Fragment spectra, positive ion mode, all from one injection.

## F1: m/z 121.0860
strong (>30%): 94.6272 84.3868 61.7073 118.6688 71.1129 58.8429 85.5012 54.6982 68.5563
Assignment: Best ion formula, uncertain: C5H13O3+. A better scan would help confirm this. Some main peaks are unassigned, so the spectrum may be mixed. RT 18.6 min. Energy setting: 35.

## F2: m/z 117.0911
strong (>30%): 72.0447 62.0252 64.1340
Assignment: Composition C6H13O2+; not identified further. A better scan would help confirm this. Some main peaks are unassigned, so the spectrum may be mixed. RT 18.6 min. Energy setting: 35.

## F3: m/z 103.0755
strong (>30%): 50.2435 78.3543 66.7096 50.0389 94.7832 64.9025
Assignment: Composition C5H11O2+; not identified further. A better scan would help confirm this. Some main peaks are unassigned, so the spectrum may be mixed. RT 18.6 min. Energy setting: 35.

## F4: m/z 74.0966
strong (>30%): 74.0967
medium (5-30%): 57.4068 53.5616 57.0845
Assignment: Composition C4H12N+; not identified further. A better scan would help confirm this. RT 18.7 min. Energy setting: 35.

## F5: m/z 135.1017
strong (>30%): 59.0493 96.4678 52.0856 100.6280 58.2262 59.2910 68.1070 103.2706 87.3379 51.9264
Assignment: Composition C6H15O3+; not identified further. A better scan would help confirm this. Some main peaks are unassigned, so the spectrum may be mixed. RT 18.7 min. Energy setting: 35.

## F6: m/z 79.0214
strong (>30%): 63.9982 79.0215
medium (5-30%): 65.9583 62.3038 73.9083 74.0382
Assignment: Likely formula C2H6OS ([M+H]+, ion C2H7OS+). RT 18.7 min. Energy setting: 35.
Ranked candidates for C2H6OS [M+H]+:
- Dimethyl sulfoxide, C[S+](C)[O-], p=0.43
- 2-Mercaptoethanol, OCCS, p=0.13
- methoxymethanethiol, COCS, p=0.05
- none of these, p=0.39

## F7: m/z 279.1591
strong (>30%): 149.0239 [C8H5O3+]
medium (5-30%): 59.0495 [C3H7O+] 57.0703 [C4H9+] 103.0759 [C5H11O2+] 219.0578 71.0859 [C5H11+] 85.1015 [C6H13+] 201.0471
weak (<5%): 60.0528 121.0290
Assignment: Likely formula C16H22O4 ([M+H]+, ion C16H23O4+). RT 18.7 min. Energy setting: 35.
Ranked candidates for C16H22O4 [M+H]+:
- Octyl hydrogen phthalate, CCCCCCCCOC(=O)c1ccccc1C(=O)O, p=0.16
- Diisobutyl phthalate, CC(C)COC(=O)c1ccccc1C(=O)OCC(C)C, p=0.07
- Dibutyl phthalate, CCCCOC(=O)c1ccccc1C(=O)OCCCC, p=0.07
- none of these, p=0.70

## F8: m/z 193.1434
strong (>30%): 59.0495 [C3H7O+]
weak (<5%): 75.2474 188.0825 68.4556 121.6279 102.1864 149.6280 176.1004 66.4622 137.5462
Assignment: Composition C9H21O4+; not identified further. RT 18.7 min. Energy setting: 35.

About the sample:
Sample origin: Vibrio cholerae
Mass spectrometer: Thermo Fusion Orbitrap
Study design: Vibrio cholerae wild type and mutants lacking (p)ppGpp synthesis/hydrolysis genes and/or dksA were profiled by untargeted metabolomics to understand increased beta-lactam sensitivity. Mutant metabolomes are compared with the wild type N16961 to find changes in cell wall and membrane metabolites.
Material: bacterial cells
Strain: N16961 background
Method: hilic pos
Run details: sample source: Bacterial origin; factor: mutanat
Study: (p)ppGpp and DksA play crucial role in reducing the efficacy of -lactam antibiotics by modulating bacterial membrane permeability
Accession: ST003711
